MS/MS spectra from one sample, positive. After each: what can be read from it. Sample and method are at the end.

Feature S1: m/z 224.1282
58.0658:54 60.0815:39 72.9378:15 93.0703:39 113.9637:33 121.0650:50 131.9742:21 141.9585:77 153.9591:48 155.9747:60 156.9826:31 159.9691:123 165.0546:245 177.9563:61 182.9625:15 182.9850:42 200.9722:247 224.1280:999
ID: Ion formula probably C12H18NO3+. Observed at 923 s.

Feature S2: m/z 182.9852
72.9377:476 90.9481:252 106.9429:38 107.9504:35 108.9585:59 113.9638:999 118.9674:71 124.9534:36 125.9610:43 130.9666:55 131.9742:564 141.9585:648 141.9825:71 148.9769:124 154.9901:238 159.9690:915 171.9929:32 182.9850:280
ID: Likely inorganic or metal-containing ion. (p = 0.80). Observed at 908 s.

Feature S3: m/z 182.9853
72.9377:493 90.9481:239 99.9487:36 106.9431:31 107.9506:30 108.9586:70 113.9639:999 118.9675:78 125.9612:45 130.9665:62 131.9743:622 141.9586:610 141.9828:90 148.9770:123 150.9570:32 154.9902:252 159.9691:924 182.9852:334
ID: Likely inorganic or metal-containing ion. (p = 0.80). Observed at 930 s.

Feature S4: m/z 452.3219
83.0859:44[C6H11+] 89.0601:555[C4H9O2+] 101.0963:80[C6H13O+] 107.0706:91[C4H11O3+] 111.0444:86[C6H7O2+] 145.1222:806[C8H17O2+] 155.0702:538[C8H11O3+] 157.0860:144[C8H13O3+] 163.1327:842[C8H19O3+] 173.0807:96[C8H13O4+] 217.1071:330[C10H17O5+] 255.1592:225 261.1331:97 273.1698:242 291.1796:107[C14H27O6+] 317.1957:999 435.2958:549[C22H43O8+] 452.3228:291[C22H46NO8+ (precursor)]
ID: The ion is C22H46NO8+. (p = 0.99). Observed at 925 s.

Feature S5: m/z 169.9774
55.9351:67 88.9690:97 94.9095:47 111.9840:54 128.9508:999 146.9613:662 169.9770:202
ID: Likely inorganic or metal-containing ion. (p = 0.80). Observed at 920 s.

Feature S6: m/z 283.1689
89.0601:143 114.9613:10 133.0860:90 171.0240:10 177.1122:29 181.1007:6 193.1014:7 195.1167:42[C15H15+] 213.1278:8 222.1033:29 223.1116:280[C16H15O+] 237.1273:9 237.1636:26[C18H21+] 241.1218:26[C16H17O2+] 255.1744:10 265.1585:606[C19H21O+] 268.1460:10 283.1692:999[C19H23O2+ (precursor)]
ID: Likely formula C19H22O2 ([M+H]+, ion C19H23O2+). (p = 0.70). Observed at 911 s.
Ranked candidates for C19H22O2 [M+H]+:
  CC(C)C1=Cc2ccc3c(c2C(O)C1=O)C=CCC3(C)C (in silico), p=0.06
  C=C1CCc2c(C)ccc3c2C(O)(C1)C(=O)C(C(C)C)=C3, p=0.05
  other, p=0.89

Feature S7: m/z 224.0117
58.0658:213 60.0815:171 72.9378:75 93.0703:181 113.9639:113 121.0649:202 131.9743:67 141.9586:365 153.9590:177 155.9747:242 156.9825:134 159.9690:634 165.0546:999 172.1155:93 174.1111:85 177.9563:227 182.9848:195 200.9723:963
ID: No formula scored well. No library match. Observed at 902 s.

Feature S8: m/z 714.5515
81.0702:25 94.0654:25 95.0858:24 98.1078:25 107.0858:54[C8H11+] 121.1014:52[C9H13+] 133.1003:25 233.2261:45[C17H29+] 245.2287:29 250.2529:96[C17H32N+] 262.2526:999[C18H32N+] 272.2585:64[C16H34NO2+] 280.2639:86[C18H34NO+] 289.7632:26 516.4765:251[C34H62NO2+] 518.4904:27 534.4880:438[C34H64NO3+] 696.5394:453[C40H74NO8+]
ID: Likely formula C40H75NO9 ([M+H]+, ion C40H76NO9+). Likely class: Sphingolipids. (p = 0.96). Observed at 904 s.

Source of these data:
Sample origin: Solanum pseudoquina
Instrument: Q Exactive Plus
Preparation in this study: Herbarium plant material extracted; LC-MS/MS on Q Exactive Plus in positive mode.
Material: herbarium plant specimen
Method: positive mode, Q Exactive Plus
Title: RFA Herbarium Solanum samples 2018
